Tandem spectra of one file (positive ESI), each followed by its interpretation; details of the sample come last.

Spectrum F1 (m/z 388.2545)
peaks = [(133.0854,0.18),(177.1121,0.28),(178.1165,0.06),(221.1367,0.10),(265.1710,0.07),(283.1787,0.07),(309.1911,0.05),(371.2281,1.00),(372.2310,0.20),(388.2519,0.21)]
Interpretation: Likely Octaethylene glycol, OCCOCCOCCOCCOCCOCCOCCOCCO (C16H34O9, [M+NH4]+). Class: Organooxygen compounds. (p = 0.88). tR 3.6 min.
Peak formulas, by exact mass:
  m/z 388.2519 C16H38NO9+ precursor
  m/z 371.2281 C16H35O9+ (NH3 lost)
  m/z 309.1911 C14H29O7+ from *CCOCCOCCOCCOCCOCCOCCO
  m/z 133.0854 C6H13O3+ from *CCOCCOCCO
Chance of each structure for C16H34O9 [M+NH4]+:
  0.88 Octaethylene glycol, OCCOCCOCCOCCOCCOCCOCCOCCO
  0.12 not listed

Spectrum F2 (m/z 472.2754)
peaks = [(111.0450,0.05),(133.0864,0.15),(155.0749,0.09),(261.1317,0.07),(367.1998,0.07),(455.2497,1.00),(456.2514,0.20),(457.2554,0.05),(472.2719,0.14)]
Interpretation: Likely formula C20H38O11 ([M+NH4]+, ion C20H42NO11+). (p = 0.74). tR 3.7 min.
Peak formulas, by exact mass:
  m/z 472.2719 C20H42NO11+ precursor
  m/z 455.2497 C20H39O11+ (NH3 lost)
  m/z 133.0864 C6H13O3+
  m/z 111.0450 C6H7O2+

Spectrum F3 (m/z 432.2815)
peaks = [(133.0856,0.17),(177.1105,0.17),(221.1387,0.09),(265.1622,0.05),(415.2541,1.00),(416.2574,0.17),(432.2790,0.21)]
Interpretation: Likely Nonaethylene glycol, OCCOCCOCCOCCOCCOCCOCCOCCOCCO (C18H38O10, [M+NH4]+). Class: Organooxygen compounds. (p = 0.86). tR 3.8 min.
Peak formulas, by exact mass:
  m/z 432.2790 C18H42NO10+ precursor
  m/z 415.2541 C18H39O10+ (NH3 lost)
  m/z 221.1387 C10H21O5+ from *CCOCCOCCOCCOCCO
  m/z 133.0856 C6H13O3+ from *CCOCCOCCO
Chance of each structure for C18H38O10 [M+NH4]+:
  0.86 Nonaethylene glycol, OCCOCCOCCOCCOCCOCCOCCOCCOCCO
  0.14 not listed

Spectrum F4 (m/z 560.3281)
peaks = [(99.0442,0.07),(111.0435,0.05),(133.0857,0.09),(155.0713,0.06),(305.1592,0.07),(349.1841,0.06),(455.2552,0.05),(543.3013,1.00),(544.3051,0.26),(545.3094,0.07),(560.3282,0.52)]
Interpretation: Best ion formula, uncertain: C24H50NO13+. (p = 0.66). tR 4.0 min.
Peak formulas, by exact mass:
  m/z 560.3282 C24H50NO13+ precursor
  m/z 543.3013 C24H47O13+ (NH3 lost)
  m/z 305.1592 C14H25O7+
  m/z 133.0857 C6H13O3+
  m/z 111.0435 C6H7O2+
  m/z 99.0442 C5H7O2+
Chance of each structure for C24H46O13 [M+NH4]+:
  0.09 OCCOCCOCCOCCOCCOC1COC2C(OCCOCCOCCOCCO)COC12 (in silico)
  0.04 OCCOCCOCCOCCOCCOC=COC=COCCOCCOCCOCCOCCO (in silico)
  0.03 O=C(O)CCCCC(=O)OCCOCCOCCOCCOCCOCCOCCOCCOCCO
  0.84 not listed

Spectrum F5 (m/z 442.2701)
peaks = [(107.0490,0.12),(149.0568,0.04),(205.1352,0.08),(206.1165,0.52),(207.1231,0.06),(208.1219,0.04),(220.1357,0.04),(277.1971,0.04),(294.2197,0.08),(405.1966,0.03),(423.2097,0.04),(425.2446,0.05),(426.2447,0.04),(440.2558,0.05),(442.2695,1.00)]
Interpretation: Likely formula C25H35N3O4 ([M+H]+, ion C25H36N3O4+). Class: Phenols. (p = 0.85). tR 4.0 min.
Peak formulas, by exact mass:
  m/z 442.2695 C25H36N3O4+ precursor
  m/z 425.2446 C25H33N2O4+ (NH3 lost)
  m/z 294.2197 C21H28N+
  m/z 206.1165 C12H16NO2+
  m/z 107.0490 C7H7O+
Chance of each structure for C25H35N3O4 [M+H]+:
  0.11 NCCCCN(CCCNC(=O)CCc1ccc(O)cc1)C(=O)CCc1ccc(O)cc1 (in silico)
  0.05 O=C(CCc1ccc(O)cc1)NCCCCNCCCNC(=O)CCc1ccc(O)cc1 (in silico)
  0.84 not listed

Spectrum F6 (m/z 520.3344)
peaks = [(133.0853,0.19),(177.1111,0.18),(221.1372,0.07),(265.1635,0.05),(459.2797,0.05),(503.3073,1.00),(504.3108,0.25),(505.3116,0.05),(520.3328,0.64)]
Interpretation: Likely undecaethylene glycol, OCCOCCOCCOCCOCCOCCOCCOCCOCCOCCOCCO (C22H46O12, [M+NH4]+). Class: Organooxygen compounds. (p = 0.84). tR 4.0 min.
Peak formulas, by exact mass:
  m/z 520.3328 C22H50NO12+ precursor
  m/z 503.3073 C22H47O12+ (NH3 lost)
  m/z 459.2797 C20H43O11+ from *OCCOCCOCCOCCOCCOCCOCCOCCOCCOCCO
  m/z 265.1635 C12H25O6+ from *CCOCCOCCOCCOCCOCCO
  m/z 221.1372 C10H21O5+ from *CCOCCOCCOCCOCCO
  m/z 133.0853 C6H13O3+ from *CCOCCOCCO
Chance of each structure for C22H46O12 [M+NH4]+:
  0.84 undecaethylene glycol, OCCOCCOCCOCCOCCOCCOCCOCCOCCOCCOCCO
  0.16 not listed

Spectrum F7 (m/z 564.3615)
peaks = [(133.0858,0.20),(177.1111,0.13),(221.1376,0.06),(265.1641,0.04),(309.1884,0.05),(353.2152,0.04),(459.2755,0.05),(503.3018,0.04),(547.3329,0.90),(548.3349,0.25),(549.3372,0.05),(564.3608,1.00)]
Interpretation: Likely dodecaethylene glycol, OCCOCCOCCOCCOCCOCCOCCOCCOCCOCCOCCOCCO (C24H50O13, [M+NH4]+). Class: Organooxygen compounds. (p = 0.81). tR 4.1 min.
Peak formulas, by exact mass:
  m/z 564.3608 C24H54NO13+ precursor
  m/z 547.3329 C24H51O13+ (NH3 lost)
  m/z 309.1884 C14H29O7+ from *CCOCCOCCOCCOCCOCCOCCO
  m/z 265.1641 C12H25O6+ from *CCOCCOCCOCCOCCOCCO
  m/z 221.1376 C10H21O5+ from *CCOCCOCCOCCOCCO
  m/z 133.0858 C6H13O3+ from *CCOCCOCCO
Chance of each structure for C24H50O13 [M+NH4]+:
  0.81 dodecaethylene glycol, OCCOCCOCCOCCOCCOCCOCCOCCOCCOCCOCCOCCO
  0.19 not listed

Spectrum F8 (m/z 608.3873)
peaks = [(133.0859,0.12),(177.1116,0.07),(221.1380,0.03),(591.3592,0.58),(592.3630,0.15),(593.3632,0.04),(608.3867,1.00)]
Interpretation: Likely HO-PEG13-OH, OCCOCCOCCOCCOCCOCCOCCOCCOCCOCCOCCOCCOCCO (C26H54O14, [M+NH4]+). (p = 0.74). tR 4.1 min.
Peak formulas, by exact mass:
  m/z 608.3867 C26H58NO14+ precursor
  m/z 591.3592 C26H55O14+ (NH3 lost)
  m/z 221.1380 C10H21O5+ from *CCOCCOCCOCCOCCO
  m/z 133.0859 C6H13O3+ from *CCOCCOCCO
Chance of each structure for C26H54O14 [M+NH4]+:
  0.74 HO-PEG13-OH, OCCOCCOCCOCCOCCOCCOCCOCCOCCOCCOCCOCCOCCO
  0.26 not listed

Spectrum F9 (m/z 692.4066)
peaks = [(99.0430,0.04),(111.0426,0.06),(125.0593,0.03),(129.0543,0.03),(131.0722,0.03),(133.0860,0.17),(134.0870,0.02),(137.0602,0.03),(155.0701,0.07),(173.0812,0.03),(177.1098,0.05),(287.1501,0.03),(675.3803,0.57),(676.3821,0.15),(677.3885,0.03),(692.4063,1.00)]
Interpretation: Likely formula C30H58O16 ([M+NH4]+, ion C30H62NO16+). (p = 0.89). tR 4.2 min.
Peak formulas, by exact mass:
  m/z 692.4063 C30H62NO16+ precursor
  m/z 675.3803 C30H59O16+ (NH3 lost)
  m/z 287.1501 C14H23O6+
  m/z 173.0812 C8H13O4+
  m/z 155.0701 C8H11O3+
  m/z 137.0602 C8H9O2+
  m/z 133.0860 C6H13O3+
  m/z 129.0543 C6H9O3+
  m/z 125.0593 C7H9O2+
  m/z 99.0430 C5H7O2+
Chance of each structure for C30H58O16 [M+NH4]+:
  0.08 OCCOCCOCCOCCOCCOCCOC1COC2C(OCCOCCOCCOCCOCCOCCO)COC12 (in silico)
  0.04 O=C(O)CCCCC(=O)OCCOCCOCCOCCOCCOCCOCCOCCOCCOCCOCCOCCO
  0.03 O=C(CCCCC(=O)OCCOCCOCCOCCOCCOCCO)OCCOCCOCCOCCOCCOCCO (in silico)
  0.85 not listed

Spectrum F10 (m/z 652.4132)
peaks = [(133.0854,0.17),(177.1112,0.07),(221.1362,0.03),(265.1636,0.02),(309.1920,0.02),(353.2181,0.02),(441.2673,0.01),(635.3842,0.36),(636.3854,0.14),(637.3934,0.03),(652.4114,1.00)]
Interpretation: Likely HO-PEG14-OH, OCCOCCOCCOCCOCCOCCOCCOCCOCCOCCOCCOCCOCCOCCO (C28H58O15, [M+NH4]+). Class: Organooxygen compounds. (p = 0.82). tR 4.2 min.
Peak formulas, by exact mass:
  m/z 652.4114 C28H62NO15+ precursor
  m/z 635.3842 C28H59O15+ (NH3 lost)
  m/z 353.2181 C16H33O8+ from *CCOCCOCCOCCOCCOCCOCCOCCO
  m/z 309.1920 C14H29O7+ from *CCOCCOCCOCCOCCOCCOCCO
  m/z 265.1636 C12H25O6+ from *CCOCCOCCOCCOCCOCCO
  m/z 133.0854 C6H13O3+ from *CCOCCOCCO
Chance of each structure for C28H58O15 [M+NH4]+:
  0.82 HO-PEG14-OH, OCCOCCOCCOCCOCCOCCOCCOCCOCCOCCOCCOCCOCCOCCO
  0.18 not listed

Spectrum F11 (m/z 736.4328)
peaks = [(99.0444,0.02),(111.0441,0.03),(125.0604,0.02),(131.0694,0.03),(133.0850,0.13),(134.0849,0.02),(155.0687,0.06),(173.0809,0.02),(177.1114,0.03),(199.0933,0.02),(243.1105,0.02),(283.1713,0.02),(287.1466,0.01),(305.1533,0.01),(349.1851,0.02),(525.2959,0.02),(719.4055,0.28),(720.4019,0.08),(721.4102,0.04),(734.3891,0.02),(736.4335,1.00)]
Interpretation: Best ion formula, uncertain: C32H66NO17+. (p = 0.56). tR 4.3 min.
Peak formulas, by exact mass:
  m/z 736.4335 C32H66NO17+ precursor
  m/z 720.4019 C31H62NO17+ (CH4 lost)
  m/z 719.4055 C32H63O17+ (NH3 lost)
  m/z 349.1851 C16H29O8+
  m/z 305.1533 C21H21O2+
  m/z 287.1466 C14H23O6+
  m/z 173.0809 C8H13O4+
  m/z 133.0850 C6H13O3+
  m/z 131.0694 C6H11O3+
  m/z 125.0604 C7H9O2+
  m/z 111.0441 C6H7O2+
  m/z 99.0444 C5H7O2+

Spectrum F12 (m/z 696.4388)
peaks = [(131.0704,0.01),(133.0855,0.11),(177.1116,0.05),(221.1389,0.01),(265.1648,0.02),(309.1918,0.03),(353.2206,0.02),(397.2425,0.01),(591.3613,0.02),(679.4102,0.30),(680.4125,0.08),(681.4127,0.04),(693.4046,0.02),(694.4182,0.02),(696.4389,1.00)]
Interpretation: Tentatively HO-PEG15-OH, OCCOCCOCCOCCOCCOCCOCCOCCOCCOCCOCCOCCOCCOCCOCCO (C30H62O16, [M+NH4]+). Class: Organooxygen compounds. (p = 0.60). tR 4.3 min.
Peak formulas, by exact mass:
  m/z 696.4389 C30H66NO16+ precursor
  m/z 679.4102 C30H63O16+ (NH3 lost)
  m/z 309.1918 C14H29O7+
  m/z 265.1648 C12H25O6+
  m/z 221.1389 C10H21O5+
  m/z 133.0855 C6H13O3+
  m/z 131.0704 C6H11O3+
Chance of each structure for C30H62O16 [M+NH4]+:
  0.60 HO-PEG15-OH, OCCOCCOCCOCCOCCOCCOCCOCCOCCOCCOCCOCCOCCOCCOCCO
  0.03 CCOC(O)COCCOCCOCCOCCOCCOCCOCCOCCOCCOCCOCCOCCOCCO
  0.37 not listed

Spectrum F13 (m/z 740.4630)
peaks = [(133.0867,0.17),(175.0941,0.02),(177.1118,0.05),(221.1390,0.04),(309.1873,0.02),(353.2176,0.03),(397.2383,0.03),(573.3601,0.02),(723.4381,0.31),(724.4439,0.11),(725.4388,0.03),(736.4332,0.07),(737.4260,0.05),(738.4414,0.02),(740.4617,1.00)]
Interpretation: Tentatively HO-PEG16-OH, OCCOCCOCCOCCOCCOCCOCCOCCOCCOCCOCCOCCOCCOCCOCCOCCO (C32H66O17, [M+NH4]+). Class: Organooxygen compounds. (p = 0.53). tR 4.4 min.
Peak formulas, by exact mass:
  m/z 740.4617 C32H70NO17+ precursor
  m/z 723.4381 C32H67O17+ (NH3 lost)
  m/z 397.2383 C25H33O4+
  m/z 353.2176 C16H33O8+
  m/z 221.1390 C10H21O5+
  m/z 133.0867 C6H13O3+
Chance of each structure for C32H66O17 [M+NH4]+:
  0.53 HO-PEG16-OH, OCCOCCOCCOCCOCCOCCOCCOCCOCCOCCOCCOCCOCCOCCOCCOCCO
  0.47 not listed

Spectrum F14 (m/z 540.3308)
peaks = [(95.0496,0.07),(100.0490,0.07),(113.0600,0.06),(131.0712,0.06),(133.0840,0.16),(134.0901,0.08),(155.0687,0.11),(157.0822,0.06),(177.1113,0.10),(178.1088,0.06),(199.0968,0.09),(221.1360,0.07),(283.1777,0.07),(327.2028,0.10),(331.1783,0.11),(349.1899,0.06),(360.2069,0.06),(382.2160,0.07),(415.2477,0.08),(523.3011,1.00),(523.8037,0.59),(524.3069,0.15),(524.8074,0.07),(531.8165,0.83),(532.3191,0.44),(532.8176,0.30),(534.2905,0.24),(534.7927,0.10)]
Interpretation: Precursor loses NH3 to 523.3011. Low-mass fragments fit 95.0496 C6H7O+. tR 4.4 min.

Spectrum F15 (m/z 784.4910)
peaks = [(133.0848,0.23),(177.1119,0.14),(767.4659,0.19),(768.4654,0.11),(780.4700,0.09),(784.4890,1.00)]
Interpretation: Likely HO-PEG17-OH, OCCOCCOCCOCCOCCOCCOCCOCCOCCOCCOCCOCCOCCOCCOCCOCCOCCO (C34H70O18, [M+NH4]+). (p = 0.89). tR 4.5 min.
Peak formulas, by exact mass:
  m/z 784.4890 C34H74NO18+ precursor
  m/z 767.4659 C34H71O18+ (NH3 lost)
  m/z 133.0848 C6H13O3+ from *CCOCCOCCO
Chance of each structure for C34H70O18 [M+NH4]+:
  0.89 HO-PEG17-OH, OCCOCCOCCOCCOCCOCCOCCOCCOCCOCCOCCOCCOCCOCCOCCOCCOCCO
  0.11 not listed

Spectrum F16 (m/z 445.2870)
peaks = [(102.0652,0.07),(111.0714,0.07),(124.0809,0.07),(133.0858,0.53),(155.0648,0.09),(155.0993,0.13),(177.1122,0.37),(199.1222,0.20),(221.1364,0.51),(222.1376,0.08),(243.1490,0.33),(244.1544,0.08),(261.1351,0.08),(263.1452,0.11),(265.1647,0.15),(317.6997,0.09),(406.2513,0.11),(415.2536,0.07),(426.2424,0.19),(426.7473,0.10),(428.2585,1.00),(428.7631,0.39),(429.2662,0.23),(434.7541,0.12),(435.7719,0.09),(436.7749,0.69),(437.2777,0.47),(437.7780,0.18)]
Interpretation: Precursor loses NH3 to 428.2585. Low-mass fragments fit 102.0652 C3H8N3O+. tR 4.6 min.

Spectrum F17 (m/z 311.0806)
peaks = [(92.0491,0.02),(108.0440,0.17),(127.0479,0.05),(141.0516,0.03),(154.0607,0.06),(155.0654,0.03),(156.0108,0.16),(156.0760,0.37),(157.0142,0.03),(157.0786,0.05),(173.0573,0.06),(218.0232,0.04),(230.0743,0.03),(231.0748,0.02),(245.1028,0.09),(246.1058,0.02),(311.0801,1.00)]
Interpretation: Likely Sulfadimethoxine, COc1cc(NS(=O)(=O)c2ccc(N)cc2)nc(OC)n1 (C12H14N4O4S, [M+H]+). Class: Benzene and substituted derivatives. (p = 0.78). tR 4.9 min.
Peak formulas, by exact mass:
  m/z 311.0801 C12H15N4O4S+ precursor
  m/z 245.1028 C12H13N4O2+ (H2O2S lost)
  m/z 231.0748 C12H11N2O3+ (H4N2OS lost)
  m/z 218.0232 C6H8N3O4S+ from *S(=O)(=O)Nc1cc(OC)nc(OC)n1
  m/z 173.0573 C9H7N3O+•
  m/z 156.0760 C6H10N3O2+ from *Nc1cc(OC)nc(OC)n1
  m/z 156.0108 C6H6NO2S+ from *S(=O)(=O)c1ccc(N)cc1
  m/z 154.0607 C6H8N3O2+ from *Nc1cc(OC)nc(OC)n1
  m/z 108.0440 C6H6NO+
  m/z 92.0491 C6H6N+ from *c1ccc(N)cc1
Chance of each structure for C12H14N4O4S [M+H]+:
  0.78 Sulfadimethoxine, COc1cc(NS(=O)(=O)c2ccc(N)cc2)nc(OC)n1
  0.09 sulphamoprine, COc1cc(OC)nc(NS(=O)(=O)c2ccc(N)cc2)n1
  0.05 Sulfadoxine, COc1ncnc(NS(=O)(=O)c2ccc(N)cc2)c1OC
  0.08 not listed

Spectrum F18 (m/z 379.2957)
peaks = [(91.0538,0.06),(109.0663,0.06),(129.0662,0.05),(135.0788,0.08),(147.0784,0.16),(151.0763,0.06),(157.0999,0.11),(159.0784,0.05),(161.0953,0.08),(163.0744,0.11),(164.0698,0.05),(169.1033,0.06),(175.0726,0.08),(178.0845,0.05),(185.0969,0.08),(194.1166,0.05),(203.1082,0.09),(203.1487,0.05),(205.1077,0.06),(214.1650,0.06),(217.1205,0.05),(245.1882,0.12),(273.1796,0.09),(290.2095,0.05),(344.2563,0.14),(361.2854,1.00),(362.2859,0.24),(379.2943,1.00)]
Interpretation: Likely formula C22H38N2O3 ([M+H]+, ion C22H39N2O3+). (p = 0.78). tR 6.0 min.
Peak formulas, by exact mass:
  m/z 379.2943 C22H39N2O3+ precursor
  m/z 361.2854 C22H37N2O2+ (H2O lost)
  m/z 344.2563 C22H34NO2+ (H2O + NH3 lost)
  m/z 290.2095 C18H28NO2+ (C4H11NO lost)
  m/z 245.1882 C17H25O+
  m/z 194.1166 C11H16NO2+
  m/z 185.0969 C13H13O+
  m/z 164.0698 C9H10NO2+
  m/z 163.0744 C10H11O2+
  m/z 161.0953 C11H13O+
  m/z 157.0999 C12H13+
  m/z 151.0763 C9H11O2+
  m/z 129.0662 C5H9N2O2+
  m/z 91.0538 C7H7+

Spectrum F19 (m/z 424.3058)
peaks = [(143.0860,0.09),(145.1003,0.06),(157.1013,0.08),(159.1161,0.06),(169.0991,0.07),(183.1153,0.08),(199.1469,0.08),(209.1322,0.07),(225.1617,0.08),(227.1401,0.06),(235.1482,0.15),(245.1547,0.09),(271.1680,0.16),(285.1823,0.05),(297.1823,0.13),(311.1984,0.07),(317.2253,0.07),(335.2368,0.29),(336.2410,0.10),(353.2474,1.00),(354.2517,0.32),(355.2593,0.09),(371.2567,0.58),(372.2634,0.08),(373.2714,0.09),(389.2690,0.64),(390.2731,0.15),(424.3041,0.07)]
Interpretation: Tentatively 7-Ketodeoxycholic acid, CC(CCC(=O)O)C1CCC2C3C(=O)CC4CC(O)CCC4(C)C3CC(O)C12C (C24H38O5, [M+NH4]+). Class: Steroids and steroid derivatives. (p = 0.65). tR 6.0 min.
Peak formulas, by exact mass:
  m/z 424.3041 C24H42NO5+ precursor
  m/z 389.2690 C24H37O4+ (H2O + NH3 lost)
  m/z 371.2567 C24H35O3+ (2 H2O + NH3 lost)
  m/z 353.2474 C24H33O2+ (H9NO3 lost)
  m/z 335.2368 C24H31O+ (H11NO4 lost)
  m/z 311.1984 C21H27O2+
  m/z 209.1322 C16H17+
  m/z 199.1469 C15H19+
  m/z 159.1161 C12H15+
  m/z 157.1013 C12H13+
  m/z 145.1003 C11H13+
  m/z 143.0860 C11H11+
Chance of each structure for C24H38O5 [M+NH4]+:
  0.65 7-Ketodeoxycholic acid, CC(CCC(=O)O)C1CCC2C3C(=O)CC4CC(O)CCC4(C)C3CC(O)C12C
  0.35 not listed

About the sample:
Sample origin: Homo sapiens
Mass spectrometer: maXis
Study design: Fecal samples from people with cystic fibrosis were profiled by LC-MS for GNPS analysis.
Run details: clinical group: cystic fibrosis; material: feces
Study: CF Fecal study
